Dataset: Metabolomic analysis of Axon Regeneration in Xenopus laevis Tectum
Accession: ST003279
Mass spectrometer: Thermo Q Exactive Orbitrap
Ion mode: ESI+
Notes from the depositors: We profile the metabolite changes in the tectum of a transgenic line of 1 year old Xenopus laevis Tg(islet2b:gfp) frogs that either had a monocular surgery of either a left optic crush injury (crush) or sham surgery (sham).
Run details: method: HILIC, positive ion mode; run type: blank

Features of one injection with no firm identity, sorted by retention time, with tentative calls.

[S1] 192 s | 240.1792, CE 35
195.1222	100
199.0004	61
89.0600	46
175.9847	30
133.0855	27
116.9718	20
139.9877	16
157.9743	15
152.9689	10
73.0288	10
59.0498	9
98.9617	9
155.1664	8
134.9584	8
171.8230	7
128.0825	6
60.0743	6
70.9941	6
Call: C10H26NO5+; most likely C10H22O5 as [M+NH4]+. No structure assigned. Some main peaks are unassigned, so the spectrum may be mixed.

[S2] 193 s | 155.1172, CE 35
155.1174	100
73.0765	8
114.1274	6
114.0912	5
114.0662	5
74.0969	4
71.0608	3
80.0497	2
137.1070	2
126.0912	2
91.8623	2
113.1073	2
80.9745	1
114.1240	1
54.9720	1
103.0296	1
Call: Ion formula probably C8H15N2O+.
Peak assignments: 71.0608 C3H7N2+ (C5H8O lost); 73.0765 C3H9N2+ (C5H6O lost); 74.0969 C4H12N+ (C4H3NO lost); 80.0497 C5H6N+ (C3H9NO lost); 113.1073 C6H13N2+ (C2H2O lost); 114.0912 C6H12NO+ (C2H3N lost); 126.0912 C7H12NO+ (CH3N lost); 137.1070 C8H13N2+ (H2O lost); 155.1174 precursor

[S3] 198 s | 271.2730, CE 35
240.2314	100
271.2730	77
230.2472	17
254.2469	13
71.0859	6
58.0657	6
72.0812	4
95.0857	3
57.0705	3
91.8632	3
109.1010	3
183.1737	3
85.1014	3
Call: [M+H]+ of C16H34N2O; a weak lead is N-[3-(methylamino)propyl]dodecanamide, CCCCCCCCCCCC(=O)NCCCNC or something close to it.
Peak assignments: 58.0657 C3H8N+; 71.0859 C5H11+; 72.0812 C4H10N+; 230.2472 C14H32NO+ (C2H3N lost); 240.2314 C15H30NO+ (CH5N lost); 254.2469 C16H32NO+ (NH3 lost); 271.2730 precursor
Ranked candidates for C16H34N2O [M+H]+: N-[3-(methylamino)propyl]dodecanamide, CCCCCCCCCCCC(=O)NCCCNC 0.63; something else 0.37

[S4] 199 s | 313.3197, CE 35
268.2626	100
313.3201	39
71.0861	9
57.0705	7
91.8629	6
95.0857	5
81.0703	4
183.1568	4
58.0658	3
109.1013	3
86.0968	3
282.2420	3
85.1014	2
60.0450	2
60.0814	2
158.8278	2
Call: C19H41N2O+; most likely C19H40N2O as [M+H]+. No structure assigned.
Peak assignments: 57.0705 C4H9+; 71.0861 C5H11+; 95.0857 C7H11+; 268.2626 C17H34NO+ (C2H7N lost); 313.3201 precursor
Ranked candidates for C19H40N2O [M+H]+: N-[3-(dimethylamino)propyl]tetradecanamide, CCCCCCCCCCCCCC(=O)NCCCN(C)C 0.13; something else 0.87

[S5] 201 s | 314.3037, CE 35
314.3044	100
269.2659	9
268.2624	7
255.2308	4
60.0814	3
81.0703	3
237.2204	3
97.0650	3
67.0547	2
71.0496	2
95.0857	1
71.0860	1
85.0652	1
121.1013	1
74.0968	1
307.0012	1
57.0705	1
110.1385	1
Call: C19H40NO2+; most likely C19H40NO2 as [M]+. No structure assigned.
Peak assignments: 57.0705 C4H9+; 60.0814 C3H10N+; 67.0547 C5H7+; 71.0496 C4H7O+; 71.0860 C5H11+; 74.0968 C4H12N+; 81.0703 C6H9+; 85.0652 C5H9O+; 95.0857 C7H11+; 97.0650 C6H9O+; 121.1013 C9H13+; 237.2204 C16H29O+ (C3H11NO lost); 255.2308 C16H31O2+ (C3H9N lost); 268.2624 C17H34NO+ (C2H6O lost); 314.3044 precursor

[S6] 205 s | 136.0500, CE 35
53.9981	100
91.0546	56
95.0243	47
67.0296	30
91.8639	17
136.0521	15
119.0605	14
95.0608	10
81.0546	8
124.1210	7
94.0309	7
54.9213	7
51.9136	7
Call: Ion formula probably C6H6N3O+. The call may need more than this one scan.
Peak assignments: 53.9981 C2NO+ (C4H6N2 lost); 67.0296 C3H3N2+ (C3H3NO lost); 95.0243 C4H3N2O+ (C2H3N lost)

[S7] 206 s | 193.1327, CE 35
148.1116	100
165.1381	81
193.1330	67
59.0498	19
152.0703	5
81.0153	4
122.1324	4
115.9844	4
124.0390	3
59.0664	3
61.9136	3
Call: Ion formula probably C11H17N2O+.
Peak assignments: 59.0498 C3H7O+; 148.1116 C10H14N+ (CH3NO lost); 165.1381 C10H17N2+ (CO lost); 193.1330 precursor

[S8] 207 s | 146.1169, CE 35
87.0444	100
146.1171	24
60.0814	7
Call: [M]+ of C7H16NO2; best candidate, uncertain: Acetylcholine, CC(=O)OCC[N+](C)(C)C. Class: Organonitrogen compounds.
Peak assignments: 60.0814 C3H10N+ (C4H6O2 lost); 87.0444 C4H7O2+ (C3H9N lost); 146.1171 precursor
Ranked candidates for C7H16NO2 [M]+: Acetylcholine, CC(=O)OCC[N+](C)(C)C 0.52; Deoxycarnitine, C[N+](C)(C)CCCC(=O)O 0.05; something else 0.43

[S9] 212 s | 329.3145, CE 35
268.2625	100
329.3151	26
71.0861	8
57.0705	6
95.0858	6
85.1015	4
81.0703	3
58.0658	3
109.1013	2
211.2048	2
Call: [M+H]+ of C19H40N2O2; a weak lead is N,N-dimethyl-3-(tetradecanoylamino)propan-1-amine oxide, CCCCCCCCCCCCCC(=O)NCCC[N+](C)(C)[O-] or something close to it. Class: Fatty Acyls.
Peak assignments: 57.0705 C4H9+; 71.0861 C5H11+; 85.1015 C6H13+; 95.0858 C7H11+; 268.2625 C17H34NO+ (C2H7NO lost); 329.3151 precursor
Ranked candidates for C19H40N2O2 [M+H]+: N,N-dimethyl-3-(tetradecanoylamino)propan-1-amine oxide, CCCCCCCCCCCCCC(=O)NCCC[N+](C)(C)[O-] 0.57; something else 0.43

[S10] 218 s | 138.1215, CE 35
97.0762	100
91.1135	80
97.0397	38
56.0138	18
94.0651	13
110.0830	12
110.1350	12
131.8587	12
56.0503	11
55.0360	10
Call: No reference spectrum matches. No formula scored well. The spectrum may be mixed.

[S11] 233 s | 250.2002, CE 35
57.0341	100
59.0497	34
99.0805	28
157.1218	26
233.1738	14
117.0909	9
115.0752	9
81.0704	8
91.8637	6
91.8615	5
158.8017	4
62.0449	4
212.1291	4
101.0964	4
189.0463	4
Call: C12H28NO4+; most likely C12H24O4 as [M+NH4]+. No structure assigned.
Peak assignments: 57.0341 C3H5O+; 59.0497 C3H7O+; 81.0704 C6H9+; 99.0805 C6H11O+; 115.0752 C6H11O2+; 117.0909 C6H13O2+; 157.1218 C9H17O2+ (C3H11NO2 lost); 233.1738 C12H25O4+ (NH3 lost)

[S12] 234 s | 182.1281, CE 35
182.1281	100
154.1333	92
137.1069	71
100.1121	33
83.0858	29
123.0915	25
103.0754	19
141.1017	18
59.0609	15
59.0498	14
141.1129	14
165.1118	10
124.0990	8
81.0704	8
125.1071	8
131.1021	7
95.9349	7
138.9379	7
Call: Ion formula probably C9H16N3O+. The spectrum may be mixed.
Peak assignments: 59.0498 C3H7O+; 59.0609 C2H7N2+; 81.0704 C6H9+; 83.0858 C6H11+ (C3H5N3O lost); 100.1121 C6H14N+ (C3H2N2O lost); 123.0915 C7H11N2+ (C2H5NO lost); 125.1071 C7H13N2+ (C2H3NO lost); 137.1069 C8H13N2+ (CH3NO lost); 141.1017 C7H13N2O+ (C2H3N lost); 154.1333 C8H16N3+ (CO lost); 182.1281 precursor

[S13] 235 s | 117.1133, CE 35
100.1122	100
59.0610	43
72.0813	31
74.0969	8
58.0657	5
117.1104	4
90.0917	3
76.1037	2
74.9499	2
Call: Ion formula C4H13N4+; adduct and structure open. Some main peaks are unassigned, so the spectrum may be mixed.

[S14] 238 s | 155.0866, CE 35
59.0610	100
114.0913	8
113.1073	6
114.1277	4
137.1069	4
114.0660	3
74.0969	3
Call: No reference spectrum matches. No formula scored well.

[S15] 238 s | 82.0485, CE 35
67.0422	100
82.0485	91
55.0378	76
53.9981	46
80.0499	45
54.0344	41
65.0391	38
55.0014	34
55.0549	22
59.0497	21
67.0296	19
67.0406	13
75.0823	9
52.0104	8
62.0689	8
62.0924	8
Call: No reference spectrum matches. No formula scored well. Neutral losses: HCN to 55.0378. The spectrum may be mixed.

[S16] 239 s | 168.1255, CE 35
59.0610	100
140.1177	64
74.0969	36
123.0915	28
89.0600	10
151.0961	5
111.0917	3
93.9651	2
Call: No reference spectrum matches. No formula scored well. The spectrum may be mixed.

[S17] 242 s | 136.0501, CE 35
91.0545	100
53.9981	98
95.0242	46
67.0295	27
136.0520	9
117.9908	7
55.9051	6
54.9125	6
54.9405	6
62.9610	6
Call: Ion formula C6H6N3O+; adduct and structure open.
Peak assignments: 53.9981 C2NO+ (C4H6N2 lost); 67.0295 C3H3N2+ (C3H3NO lost); 95.0242 C4H3N2O+ (C2H3N lost); 136.0520 precursor

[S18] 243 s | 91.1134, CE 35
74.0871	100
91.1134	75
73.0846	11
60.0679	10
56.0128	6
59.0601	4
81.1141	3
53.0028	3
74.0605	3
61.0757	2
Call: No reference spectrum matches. No formula scored well. Neutral losses: NH3 to 74.0871.

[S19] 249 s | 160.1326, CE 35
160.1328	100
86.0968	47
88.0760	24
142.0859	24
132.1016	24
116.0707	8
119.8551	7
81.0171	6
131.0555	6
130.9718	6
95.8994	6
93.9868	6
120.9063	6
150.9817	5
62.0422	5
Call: Ion formula probably C8H18NO2+.
Peak assignments: 86.0968 C5H12N+ (C3H6O2 lost); 88.0760 C4H10NO+ (C4H8O lost); 116.0707 C5H10NO2+ (C3H8 lost); 132.1016 C6H14NO2+ (C2H4 lost); 160.1328 precursor

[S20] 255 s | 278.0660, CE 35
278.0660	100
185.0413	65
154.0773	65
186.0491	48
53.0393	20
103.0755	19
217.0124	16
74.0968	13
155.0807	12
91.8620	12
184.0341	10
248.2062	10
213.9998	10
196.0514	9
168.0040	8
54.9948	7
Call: Reads as multiply charged ion. This ion alone may not settle the call.

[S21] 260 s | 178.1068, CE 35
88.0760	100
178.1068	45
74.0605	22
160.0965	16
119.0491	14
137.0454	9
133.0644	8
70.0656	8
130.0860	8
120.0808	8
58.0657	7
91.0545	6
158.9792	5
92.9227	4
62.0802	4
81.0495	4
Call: C7H16NO4+; most likely C7H15NO4 as [M+H]+. No structure assigned.
Peak assignments: 58.0657 C3H8N+; 70.0656 C4H8N+; 74.0605 C3H8NO+; 88.0760 C4H10NO+ (C3H6O3 lost); 130.0860 C6H12NO2+ (CH4O2 lost); 160.0965 C7H14NO3+ (H2O lost); 178.1068 precursor
Ranked candidates for C7H15NO4 [M+H]+: CC(CO)NC(C(=O)O)C(C)O 0.24; CC(NC(C)(C)C(=O)O)C(O)O 0.16; CC(O)CNC(C(=O)O)C(C)O 0.09; something else 0.51

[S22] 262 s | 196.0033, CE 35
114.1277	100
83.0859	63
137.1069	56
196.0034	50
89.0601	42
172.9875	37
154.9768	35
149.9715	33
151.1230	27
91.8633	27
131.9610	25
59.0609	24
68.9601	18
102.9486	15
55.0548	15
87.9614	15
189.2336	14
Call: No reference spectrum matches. No formula scored well.

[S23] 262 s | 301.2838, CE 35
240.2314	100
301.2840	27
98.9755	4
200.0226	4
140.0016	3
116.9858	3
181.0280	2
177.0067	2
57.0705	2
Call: Likely lauramidopropyl dimethylamine oxide, CCCCCCCCCCCC(=O)NCCC[N+](C)(C)[O-] or a close isomer (C17H36N2O2, [M+H]+). Class: Fatty Acyls.
Peak assignments: 240.2314 C15H30NO+ (C2H7NO lost); 301.2840 precursor
Ranked candidates for C17H36N2O2 [M+H]+: lauramidopropyl dimethylamine oxide, CCCCCCCCCCCC(=O)NCCC[N+](C)(C)[O-] 0.76; something else 0.24

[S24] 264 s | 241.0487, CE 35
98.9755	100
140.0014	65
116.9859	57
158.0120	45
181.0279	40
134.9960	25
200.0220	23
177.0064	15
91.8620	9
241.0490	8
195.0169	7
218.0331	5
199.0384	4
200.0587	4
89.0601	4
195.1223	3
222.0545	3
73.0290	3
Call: Probably not a sample metabolite as such: calcium adduct ion, CaC8H13N2O4+.

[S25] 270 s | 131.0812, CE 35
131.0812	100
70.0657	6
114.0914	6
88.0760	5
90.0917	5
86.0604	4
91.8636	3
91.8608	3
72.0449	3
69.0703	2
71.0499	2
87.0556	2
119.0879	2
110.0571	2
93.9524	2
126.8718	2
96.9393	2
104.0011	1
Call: Ion formula C5H11N2O2+; adduct and structure open. This scan alone may not settle the call.
